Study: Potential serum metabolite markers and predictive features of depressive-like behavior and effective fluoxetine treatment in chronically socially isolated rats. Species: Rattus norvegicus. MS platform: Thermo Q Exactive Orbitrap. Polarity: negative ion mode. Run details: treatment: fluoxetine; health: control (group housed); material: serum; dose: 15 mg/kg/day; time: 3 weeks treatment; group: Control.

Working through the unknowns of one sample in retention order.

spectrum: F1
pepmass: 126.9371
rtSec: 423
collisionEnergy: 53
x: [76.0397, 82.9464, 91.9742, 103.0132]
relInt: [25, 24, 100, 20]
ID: Reads as inorganic or metal-containing ion.

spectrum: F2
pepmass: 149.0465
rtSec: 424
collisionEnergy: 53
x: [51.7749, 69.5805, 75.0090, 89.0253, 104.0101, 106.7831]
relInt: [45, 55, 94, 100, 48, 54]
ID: Tentative composition C6H5N4O-. Some main peaks are unassigned, so the spectrum may be mixed.

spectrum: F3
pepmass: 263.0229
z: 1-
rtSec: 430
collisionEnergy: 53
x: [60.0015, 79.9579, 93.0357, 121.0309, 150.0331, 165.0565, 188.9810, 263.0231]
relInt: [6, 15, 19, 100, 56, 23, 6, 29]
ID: Likely formula C9H12O7S ([M-H]-, ion C9H11O7S-).
Structure candidates for C9H12O7S [M-H]-, most likely first: COc1cc(C(O)COS(=O)(=O)O)ccc1O (in silico): 0.16 | 3-methoxy-4-hydroxyphenylglycol sulfate, COc1cc(C(CO)OS(=O)(=O)O)ccc1O: 0.12 | COc1cc(C(O)CO)ccc1OS(=O)(=O)O: 0.11 | something else: 0.61
Peaks: 263.0231: precursor | 165.0565: C9H9O3- loss of H2O4S | 150.0331: C8H6O3-• | 93.0357: C6H5O-

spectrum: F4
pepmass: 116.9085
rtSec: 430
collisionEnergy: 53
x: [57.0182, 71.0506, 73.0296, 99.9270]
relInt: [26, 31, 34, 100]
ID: Reads as inorganic or metal-containing ion. A better scan would help confirm this. The spectrum may be mixed.

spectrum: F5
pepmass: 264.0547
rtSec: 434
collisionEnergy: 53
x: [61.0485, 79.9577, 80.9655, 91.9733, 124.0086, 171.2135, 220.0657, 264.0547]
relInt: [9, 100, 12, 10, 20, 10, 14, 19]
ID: Likely formula C9H15NO6S ([M-H]-, ion C9H14NO6S-).
Peaks: 264.0547: precursor | 220.0657: C8H14NO4S- loss of CO2 | 124.0086: C2H6NO3S- | 80.9655: HO3S-

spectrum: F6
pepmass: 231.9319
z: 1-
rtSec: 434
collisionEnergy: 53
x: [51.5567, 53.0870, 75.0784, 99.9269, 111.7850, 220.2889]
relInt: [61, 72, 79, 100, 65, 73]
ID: Reads as inorganic or metal-containing ion. A better scan would help confirm this.

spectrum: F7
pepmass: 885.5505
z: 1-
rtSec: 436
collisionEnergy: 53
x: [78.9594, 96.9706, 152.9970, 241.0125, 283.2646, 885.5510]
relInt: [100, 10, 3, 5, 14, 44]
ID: Likely the lipid PI 38:4 (C47H83O13P, [M-H]-).
Peaks: 885.5510: precursor | 283.2646: C18H35O2- | 241.0125: C6H10O8P- | 96.9706: H2O4P- | 78.9594: O3P-

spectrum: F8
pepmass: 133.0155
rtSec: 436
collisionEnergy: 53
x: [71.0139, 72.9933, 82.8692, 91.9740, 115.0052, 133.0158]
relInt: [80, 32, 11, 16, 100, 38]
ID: Mass differences fit H2O to 115.0052.

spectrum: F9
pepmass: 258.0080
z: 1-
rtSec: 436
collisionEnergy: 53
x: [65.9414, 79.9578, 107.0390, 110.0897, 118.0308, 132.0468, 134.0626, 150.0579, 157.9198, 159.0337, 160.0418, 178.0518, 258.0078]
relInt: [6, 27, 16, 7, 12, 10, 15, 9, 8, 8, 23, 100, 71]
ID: Mass differences fit SO3 to 178.0518. Ranked ion formulas (unconfirmed): C9H8NO6S- (45% of fragment height).

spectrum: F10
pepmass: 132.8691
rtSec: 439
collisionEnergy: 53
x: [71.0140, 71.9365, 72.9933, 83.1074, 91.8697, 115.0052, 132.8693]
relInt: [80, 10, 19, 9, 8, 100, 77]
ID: No confident match or formula. The spectrum may be mixed.

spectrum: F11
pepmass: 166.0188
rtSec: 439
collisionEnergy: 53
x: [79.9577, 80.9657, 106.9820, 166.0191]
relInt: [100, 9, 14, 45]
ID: Reads as inorganic or metal-containing ion. A better scan would help confirm this.

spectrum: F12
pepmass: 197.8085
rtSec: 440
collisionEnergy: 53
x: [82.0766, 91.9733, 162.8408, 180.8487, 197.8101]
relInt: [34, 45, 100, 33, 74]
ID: Reads as inorganic or metal-containing ion.

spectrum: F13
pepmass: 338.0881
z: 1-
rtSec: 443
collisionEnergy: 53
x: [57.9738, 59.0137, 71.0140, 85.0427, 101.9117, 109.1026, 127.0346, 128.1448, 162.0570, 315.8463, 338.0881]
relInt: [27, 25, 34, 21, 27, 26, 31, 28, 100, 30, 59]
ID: Tentative composition C15H16NO8-. A better scan would help confirm this.

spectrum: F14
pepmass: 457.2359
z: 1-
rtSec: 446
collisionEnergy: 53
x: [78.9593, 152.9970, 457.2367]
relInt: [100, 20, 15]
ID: Tentatively the lipid LPA 20:4 (C23H39O7P, [M-H]-). A better scan would help confirm this.
Peaks: 457.2367: precursor | 152.9970: C3H6O5P- | 78.9593: O3P-

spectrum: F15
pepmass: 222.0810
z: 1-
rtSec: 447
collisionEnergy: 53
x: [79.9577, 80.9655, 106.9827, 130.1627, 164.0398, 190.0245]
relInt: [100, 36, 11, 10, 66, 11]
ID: Probably not a sample metabolite as such: calcium adduct ion, CaC10H16NO2-.

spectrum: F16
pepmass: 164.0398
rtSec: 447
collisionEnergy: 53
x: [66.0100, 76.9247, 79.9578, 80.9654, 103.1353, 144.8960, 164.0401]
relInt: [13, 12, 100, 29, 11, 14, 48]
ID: Tentative composition C5H10NO3S-.
Peaks: 164.0401: precursor | 80.9654: HO3S- loss of C5H9N

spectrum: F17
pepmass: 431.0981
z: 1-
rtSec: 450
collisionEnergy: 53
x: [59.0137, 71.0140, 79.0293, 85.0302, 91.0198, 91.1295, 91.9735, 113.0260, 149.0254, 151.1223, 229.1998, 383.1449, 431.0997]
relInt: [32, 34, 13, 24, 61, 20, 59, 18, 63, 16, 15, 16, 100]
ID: Tentative composition C21H19O10-.
Structure candidates for C21H20O10 [M-H]-, most likely first: O=C(O)C1OC(Oc2cc3c(c(O)c2O)CC=C(c2ccccc2)O3)C(O)C(O)C1O: 0.08 | O=C(C=Cc1ccccc1)c1c(O)cc(OC2OC(C(=O)O)C(O)C(O)C2O)cc1O: 0.08 | something else: 0.84
Peaks: 431.0997: precursor | 149.0254: C8H5O3- | 85.0302: C4H5O2- | 71.0140: C3H3O2- | 59.0137: C2H3O2-

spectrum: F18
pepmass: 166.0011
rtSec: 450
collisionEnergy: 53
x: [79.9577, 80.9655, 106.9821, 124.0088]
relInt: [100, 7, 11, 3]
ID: Reads as inorganic or metal-containing ion. The spectrum may be mixed.

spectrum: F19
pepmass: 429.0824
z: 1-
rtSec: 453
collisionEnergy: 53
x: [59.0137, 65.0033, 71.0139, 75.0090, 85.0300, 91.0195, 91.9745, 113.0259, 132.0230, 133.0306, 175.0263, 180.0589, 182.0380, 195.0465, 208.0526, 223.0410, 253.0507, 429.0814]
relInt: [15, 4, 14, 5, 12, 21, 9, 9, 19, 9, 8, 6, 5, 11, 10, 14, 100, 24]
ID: [M-H]- of C21H18O10; a weak lead is daidzein-7-o-glucuronide, O=C(O)C1OC(Oc2ccc3c(=O)c(-c4ccc(O)cc4)coc3c2)C(O)C(O)C1O or something close to it.
Structure candidates for C21H18O10 [M-H]-, most likely first: daidzein-7-o-glucuronide, O=C(O)C1OC(Oc2ccc3c(=O)c(-c4ccc(O)cc4)coc3c2)C(O)C(O)C1O: 0.33 | Daidzein 4'-O-glucuronide, O=C(O)C1OC(Oc2ccc(-c3coc4cc(O)ccc4c3=O)cc2)C(O)C(O)C1O: 0.13 | something else: 0.54
Peaks: 429.0814: precursor | 253.0507: C15H9O4- | 195.0465: C13H7O2- | 175.0263: C6H7O6- | 133.0306: C8H5O2- | 85.0300: C4H5O2- | 75.0090: C2H3O3- | 71.0139: C3H3O2- | 65.0033: C4HO- | 59.0137: C2H3O2-

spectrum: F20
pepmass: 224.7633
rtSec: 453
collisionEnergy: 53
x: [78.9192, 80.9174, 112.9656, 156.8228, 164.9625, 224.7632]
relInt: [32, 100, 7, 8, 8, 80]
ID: Reads as inorganic or metal-containing ion.

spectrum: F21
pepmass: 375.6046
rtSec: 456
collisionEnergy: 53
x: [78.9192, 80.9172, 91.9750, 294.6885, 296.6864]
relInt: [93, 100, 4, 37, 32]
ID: Reads as inorganic or metal-containing ion.

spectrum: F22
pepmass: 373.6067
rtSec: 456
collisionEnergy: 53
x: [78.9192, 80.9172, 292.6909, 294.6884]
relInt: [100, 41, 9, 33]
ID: Reads as inorganic or metal-containing ion.

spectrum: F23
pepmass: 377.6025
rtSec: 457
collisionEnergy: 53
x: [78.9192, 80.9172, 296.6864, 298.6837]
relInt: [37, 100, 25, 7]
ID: Reads as inorganic or metal-containing ion.

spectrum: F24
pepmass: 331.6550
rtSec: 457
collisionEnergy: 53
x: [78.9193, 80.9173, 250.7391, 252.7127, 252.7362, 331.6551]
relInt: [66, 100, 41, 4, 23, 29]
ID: Reads as inorganic or metal-containing ion.

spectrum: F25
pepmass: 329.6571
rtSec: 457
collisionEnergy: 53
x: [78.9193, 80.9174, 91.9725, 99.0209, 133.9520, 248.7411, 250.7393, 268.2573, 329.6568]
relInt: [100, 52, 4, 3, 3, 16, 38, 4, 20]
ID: Reads as inorganic or metal-containing ion.
